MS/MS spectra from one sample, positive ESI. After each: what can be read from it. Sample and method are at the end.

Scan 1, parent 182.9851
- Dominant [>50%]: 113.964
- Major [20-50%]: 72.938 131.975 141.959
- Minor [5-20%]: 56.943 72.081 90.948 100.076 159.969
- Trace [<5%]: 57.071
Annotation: Reads as inorganic or metal-containing ion. Estimated probability 0.80. tR 1.7 min.

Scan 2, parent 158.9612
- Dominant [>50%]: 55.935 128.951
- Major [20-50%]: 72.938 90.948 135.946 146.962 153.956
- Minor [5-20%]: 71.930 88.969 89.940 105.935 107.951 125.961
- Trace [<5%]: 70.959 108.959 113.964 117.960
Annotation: Reads as inorganic or metal-containing ion. Estimated probability 0.80. tR 1.7 min.

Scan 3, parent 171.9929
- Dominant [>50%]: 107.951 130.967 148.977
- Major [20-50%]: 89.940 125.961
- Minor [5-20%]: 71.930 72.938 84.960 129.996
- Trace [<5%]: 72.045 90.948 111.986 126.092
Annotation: Reads as inorganic or metal-containing ion. Estimated probability 0.80. tR 1.7 min.

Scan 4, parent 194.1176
- Dominant [>50%]: 135.044 [C8H7O2+ loss of C3H9N] 194.118 [precursor]
- Major [20-50%]: 58.066 [C3H8N+]
- Minor [5-20%]: 107.050 [C7H7O+ loss of C4H9NO] 113.964 188.925
- Trace [<5%]: 72.938 141.970 170.914
Annotation: C11H16NO2+; most likely C11H16NO2 as [M]+. No structure assigned. Estimated probability 0.86. tR 1.7 min.
Chance of each structure for C11H16NO2 [M]+: (4-carboxyphenyl)methyl-trimethylazanium, C[N+](C)(C)Cc1ccc(C(=O)O)cc1, p=0.57 | (3-carboxyphenyl)methyl-trimethylazanium, C[N+](C)(C)Cc1cccc(C(=O)O)c1, p=0.06 | none of these, p=0.37

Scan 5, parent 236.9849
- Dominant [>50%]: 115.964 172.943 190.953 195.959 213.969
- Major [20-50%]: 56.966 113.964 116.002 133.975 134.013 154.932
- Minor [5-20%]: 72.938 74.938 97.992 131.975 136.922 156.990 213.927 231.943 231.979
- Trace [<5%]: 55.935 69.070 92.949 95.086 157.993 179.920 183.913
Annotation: Reads as inorganic or metal-containing ion. Estimated probability 0.80. tR 1.7 min.

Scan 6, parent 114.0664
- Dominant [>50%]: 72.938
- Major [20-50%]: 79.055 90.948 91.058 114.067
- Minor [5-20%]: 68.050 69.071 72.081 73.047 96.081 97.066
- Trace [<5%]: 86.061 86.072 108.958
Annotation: Tentative composition C4H8N3O+. A better scan would help confirm this. tR 1.7 min.

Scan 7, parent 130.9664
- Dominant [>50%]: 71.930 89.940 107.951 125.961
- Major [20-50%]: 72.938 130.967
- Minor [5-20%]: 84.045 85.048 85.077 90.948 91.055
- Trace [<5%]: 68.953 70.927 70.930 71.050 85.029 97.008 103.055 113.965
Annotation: Reads as inorganic or metal-containing ion. Estimated probability 0.80. tR 1.8 min.

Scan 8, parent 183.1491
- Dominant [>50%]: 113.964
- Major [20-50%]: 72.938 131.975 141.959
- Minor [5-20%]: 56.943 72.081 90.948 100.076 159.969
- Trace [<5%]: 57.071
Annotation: Reads as inorganic or metal-containing ion. Estimated probability 0.80. tR 1.8 min.

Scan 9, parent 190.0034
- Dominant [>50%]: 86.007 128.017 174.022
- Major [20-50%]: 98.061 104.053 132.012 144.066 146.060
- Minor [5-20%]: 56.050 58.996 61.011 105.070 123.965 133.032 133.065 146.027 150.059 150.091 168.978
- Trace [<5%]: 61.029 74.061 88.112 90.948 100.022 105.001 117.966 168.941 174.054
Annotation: Reads as inorganic or metal-containing ion. A better scan would help confirm this. Estimated probability 0.78. tR 1.8 min.

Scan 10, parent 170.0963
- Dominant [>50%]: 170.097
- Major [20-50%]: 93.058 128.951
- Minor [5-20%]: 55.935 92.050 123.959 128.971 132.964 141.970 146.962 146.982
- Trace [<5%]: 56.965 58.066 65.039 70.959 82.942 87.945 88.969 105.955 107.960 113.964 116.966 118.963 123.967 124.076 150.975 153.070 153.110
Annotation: Composition C12H12N+; not identified further. tR 1.8 min.

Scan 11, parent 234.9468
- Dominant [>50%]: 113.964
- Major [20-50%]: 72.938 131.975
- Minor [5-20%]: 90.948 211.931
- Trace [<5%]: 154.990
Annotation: Reads as inorganic or metal-containing ion. Estimated probability 0.80. tR 1.8 min.

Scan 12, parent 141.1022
- Dominant [>50%]: 72.081 [C4H10N+ loss of C3H3NO]
- Major [20-50%]: 117.966
- Minor [5-20%]: 55.055 [C4H7+ loss of C3H6N2O] 67.055 [C5H7+ loss of C2H6N2O] 81.946 95.086 112.967 114.092 [C6H12NO+ loss of HCN] 116.966
- Trace [<5%]: 55.019 55.946 57.071 [C4H9+ loss of C3H4N2O] 71.050 [C4H7O+ loss of C3H6N2] 85.029 95.050 [C6H7O+ loss of CH6N2] 100.076 113.964 116.973 135.957
Annotation: C7H13N2O+; most likely C7H12N2O as [M+H]+. No structure assigned. Estimated probability 0.83. tR 1.8 min.

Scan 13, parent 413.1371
- Dominant [>50%]: 237.106 [C12H17N2OS+] 413.138 [precursor]
- Minor [5-20%]: 90.038 [C3H8NS+]
Annotation: C18H25N2O7S+; most likely C18H24N2O7S as [M+H]+. No structure assigned. Class: Organooxygen compounds. Estimated probability 0.78. tR 1.9 min.
Chance of each structure for C18H24N2O7S [M+H]+: Cc1cc(OC2OC(C(=O)O)C(O)C(O)C2O)cc(C)c1NC1=NCCCS1, p=0.28 | Cc1ccc(OC2OC(C(=O)O)C(O)C(O)C2O)c(C)c1NC1=NCCCS1, p=0.26 | none of these, p=0.46

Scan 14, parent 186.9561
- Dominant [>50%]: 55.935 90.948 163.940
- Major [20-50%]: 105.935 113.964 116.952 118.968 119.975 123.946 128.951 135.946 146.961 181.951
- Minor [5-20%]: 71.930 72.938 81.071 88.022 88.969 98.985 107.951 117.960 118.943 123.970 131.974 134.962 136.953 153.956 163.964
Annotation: Reads as inorganic or metal-containing ion. Estimated probability 0.80. tR 1.9 min.

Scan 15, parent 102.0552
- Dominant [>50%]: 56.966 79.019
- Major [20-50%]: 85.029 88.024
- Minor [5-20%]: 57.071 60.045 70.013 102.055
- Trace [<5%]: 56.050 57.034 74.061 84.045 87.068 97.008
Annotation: Tentative composition C4H8NO2+. Much of the strong signal is not assigned to this ion. tR 1.9 min.

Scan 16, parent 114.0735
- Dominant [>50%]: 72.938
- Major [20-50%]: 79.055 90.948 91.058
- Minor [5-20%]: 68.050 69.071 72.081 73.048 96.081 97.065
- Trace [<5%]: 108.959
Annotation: No confident formula. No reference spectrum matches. tR 1.9 min.

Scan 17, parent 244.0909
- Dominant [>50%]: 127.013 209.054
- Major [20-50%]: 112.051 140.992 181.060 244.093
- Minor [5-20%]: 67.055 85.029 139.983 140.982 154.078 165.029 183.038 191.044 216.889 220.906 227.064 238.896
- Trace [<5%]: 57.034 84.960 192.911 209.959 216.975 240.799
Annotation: Neutral losses: H2O + NH3 to 209.054. Small ions: 85.029 C4H5O2+. Candidate ion formulas, none certain: C7H15N3NaO5+, score 0.14. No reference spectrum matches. tR 1.9 min.

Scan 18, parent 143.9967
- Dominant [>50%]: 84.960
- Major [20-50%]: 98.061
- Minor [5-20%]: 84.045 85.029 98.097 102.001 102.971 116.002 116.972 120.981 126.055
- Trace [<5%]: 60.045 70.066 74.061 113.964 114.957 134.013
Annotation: Reads as inorganic or metal-containing ion. Estimated probability 0.80. tR 1.9 min.

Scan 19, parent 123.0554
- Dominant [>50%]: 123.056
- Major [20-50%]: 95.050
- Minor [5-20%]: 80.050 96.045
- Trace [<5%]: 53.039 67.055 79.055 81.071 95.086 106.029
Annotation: Composition C6H7N2O+; not identified further. tR 1.9 min.

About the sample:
Organism or sample type: Mus musculus
Instrument: Q Exactive Plus
Study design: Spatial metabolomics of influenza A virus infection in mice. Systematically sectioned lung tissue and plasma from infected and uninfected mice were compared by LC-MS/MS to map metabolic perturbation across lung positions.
Latitude and longitude as deposited: 35.19 N, 97.44 W
Extract: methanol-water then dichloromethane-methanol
Treatment: influenza A virus infection
Health: influenza
Method: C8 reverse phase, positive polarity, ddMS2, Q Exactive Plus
Material: lung tissue
Data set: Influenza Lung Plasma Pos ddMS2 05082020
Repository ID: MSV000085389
